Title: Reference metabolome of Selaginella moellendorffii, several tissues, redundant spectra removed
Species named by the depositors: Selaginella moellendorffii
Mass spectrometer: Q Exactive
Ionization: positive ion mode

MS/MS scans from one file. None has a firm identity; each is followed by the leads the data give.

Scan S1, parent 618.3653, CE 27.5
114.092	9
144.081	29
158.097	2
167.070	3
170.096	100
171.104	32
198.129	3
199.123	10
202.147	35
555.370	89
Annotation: Small ions: 170.096 C12H12N+, 144.081 C10H10N+, 114.092 C6H12NO+. No confident formula. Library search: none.

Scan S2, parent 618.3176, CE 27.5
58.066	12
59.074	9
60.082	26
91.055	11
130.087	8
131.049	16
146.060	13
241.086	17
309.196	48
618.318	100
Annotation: Small ions: 130.087 C6H12NO2+, 91.055 C7H7+. Often a marker: 91.055 (benzyl or tropylium); isomers are possible. No confident formula. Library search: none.

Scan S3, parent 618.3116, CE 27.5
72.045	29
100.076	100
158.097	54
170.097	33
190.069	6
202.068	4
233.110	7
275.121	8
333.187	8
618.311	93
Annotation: Small ions: 170.097 C12H12N+, 158.097 C11H12N+, 100.076 C5H10NO+. No confident formula. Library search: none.

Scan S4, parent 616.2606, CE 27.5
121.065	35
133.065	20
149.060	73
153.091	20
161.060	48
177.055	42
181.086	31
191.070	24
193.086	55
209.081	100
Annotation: Tentatively COc1cc(C=CCO)cc(OC)c1OC(CO)C(O)c1cc(OC)c(OC2OC(CO)C(O)C(O)C2O)c(OC)c1 or a related isomer (C28H38O14, [M+NH4]+). (p = 0.52).
Fragment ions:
  209.081: C11H13O4+
  193.086: C11H13O3+
  191.070: C11H11O3+
  181.086: C10H13O3+
  177.055: C10H9O3+
  161.060: C10H9O2+
  153.091: C9H13O2+
  149.060: C9H9O2+
  133.065: C9H9O+
  121.065: C8H9O+
Ranked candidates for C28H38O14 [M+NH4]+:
  0.11 COc1cc(C=CCO)cc(OC)c1OC(CO)C(O)c1cc(OC)c(OC2OC(CO)C(O)C(O)C2O)c(OC)c1
  0.09 COc1cc(C(O)C(COC2OC(CO)C(O)C(O)C2O)Oc2c(OC)cc(C=CCO)cc2OC)cc(OC)c1O
  0.04 COc1cc(C(O)C(CO)Oc2c(OC)cc(C=CCOC3OC(CO)C(O)C(O)C3O)cc2OC)cc(OC)c1O
  0.03 COc1cc(C(O)C(COC2C(O)OC(CO)C(O)C2O)Oc2c(OC)cc(C=CCO)cc2OC)cc(OC)c1O
  0.73 other

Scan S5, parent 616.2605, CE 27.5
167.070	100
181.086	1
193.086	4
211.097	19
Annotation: Best ion formula, uncertain: C28H42NO14+. (p = 0.81).
Fragment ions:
  211.097: C11H15O4+
  167.070: C9H11O3+
Ranked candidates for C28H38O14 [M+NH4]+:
  0.07 COc1cc(C2OC(c3cc(OC)c(OC4OC(CO)C(O)C(O)C4O)c(OC)c3)C(CO)C2CO)cc(OC)c1O
  0.03 COc1cc(CC2(OC3OC(CO)C(O)C(O)C3O)COC(c3cc(OC)c(O)c(OC)c3)C2CO)cc(OC)c1O
  0.90 other

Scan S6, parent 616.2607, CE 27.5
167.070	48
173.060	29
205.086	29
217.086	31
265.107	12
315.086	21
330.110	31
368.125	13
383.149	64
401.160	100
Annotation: C28H42NO14+; most likely C28H38O14 as [M+NH4]+. No structure assigned. (p = 0.96).
Fragment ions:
  330.110: C18H18O6+•
  315.086: C17H15O6+
  265.107: C14H17O5+
  217.086: C13H13O3+
  205.086: C12H13O3+
  173.060: C11H9O2+
  167.070: C9H11O3+

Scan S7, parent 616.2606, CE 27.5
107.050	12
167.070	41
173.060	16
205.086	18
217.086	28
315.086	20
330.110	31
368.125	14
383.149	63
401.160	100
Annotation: C28H42NO14+; most likely C28H38O14 as [M+NH4]+. No structure assigned.

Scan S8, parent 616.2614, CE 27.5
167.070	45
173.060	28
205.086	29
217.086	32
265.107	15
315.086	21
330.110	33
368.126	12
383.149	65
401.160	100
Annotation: C28H42NO14+; most likely C28H38O14 as [M+NH4]+. No structure assigned. (p = 0.95).
Fragment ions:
  330.110: C18H18O6+•
  315.086: C17H15O6+
  265.107: C14H17O5+
  217.086: C13H13O3+
  205.086: C12H13O3+
  173.060: C11H9O2+
  167.070: C9H11O3+

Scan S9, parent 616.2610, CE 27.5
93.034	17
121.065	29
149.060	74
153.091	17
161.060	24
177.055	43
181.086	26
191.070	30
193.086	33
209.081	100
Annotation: Tentatively COc1cc(C=CCO)cc(OC)c1OC(CO)C(O)c1cc(OC)c(OC2OC(CO)C(O)C(O)C2O)c(OC)c1 or a related isomer (C28H38O14, [M+NH4]+). (p = 0.51).
Fragment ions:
  209.081: C11H13O4+
  193.086: C11H13O3+
  191.070: C11H11O3+
  181.086: C10H13O3+
  177.055: C10H9O3+
  161.060: C10H9O2+
  153.091: C9H13O2+
  149.060: C9H9O2+
  121.065: C8H9O+
  93.034: C6H5O+

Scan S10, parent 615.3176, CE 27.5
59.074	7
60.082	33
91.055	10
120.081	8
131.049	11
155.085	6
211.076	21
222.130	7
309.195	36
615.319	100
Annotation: Small ions: 155.085 C12H11+, 120.081 C8H10N+, 91.055 C7H7+. Often a marker: 120.081 (phenylalanine immonium), 91.055 (benzyl or tropylium); isomers are possible. No confident formula. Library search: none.

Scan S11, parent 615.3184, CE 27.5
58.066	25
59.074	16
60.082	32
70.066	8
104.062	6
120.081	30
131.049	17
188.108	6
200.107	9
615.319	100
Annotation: Small ions: 120.081 C8H10N+. Often a marker: 120.081 (phenylalanine immonium); isomers are possible. No confident formula. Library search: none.

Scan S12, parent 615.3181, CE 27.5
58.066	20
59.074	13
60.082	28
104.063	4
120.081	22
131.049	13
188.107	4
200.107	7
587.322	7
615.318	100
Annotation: Small ions: 120.081 C8H10N+. Often a marker: 120.081 (phenylalanine immonium); isomers are possible. No confident formula. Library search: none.

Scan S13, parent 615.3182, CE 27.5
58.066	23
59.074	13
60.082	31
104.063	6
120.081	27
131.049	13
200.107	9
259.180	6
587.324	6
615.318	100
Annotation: Precursor loses CO to 587.324. Small ions: 120.081 C8H10N+. Often a marker: 120.081 (phenylalanine immonium); isomers are possible. No confident formula. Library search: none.

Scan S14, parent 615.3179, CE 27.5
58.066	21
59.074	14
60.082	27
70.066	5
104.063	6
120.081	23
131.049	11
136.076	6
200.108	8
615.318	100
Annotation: Small ions: 136.076 C8H10NO+, 120.081 C8H10N+. Often a marker: 136.076 (tyrosine immonium), 120.081 (phenylalanine immonium); isomers are possible. No confident formula. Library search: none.

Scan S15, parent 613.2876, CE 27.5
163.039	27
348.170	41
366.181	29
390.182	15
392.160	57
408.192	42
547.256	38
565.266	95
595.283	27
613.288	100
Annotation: No confident formula. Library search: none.
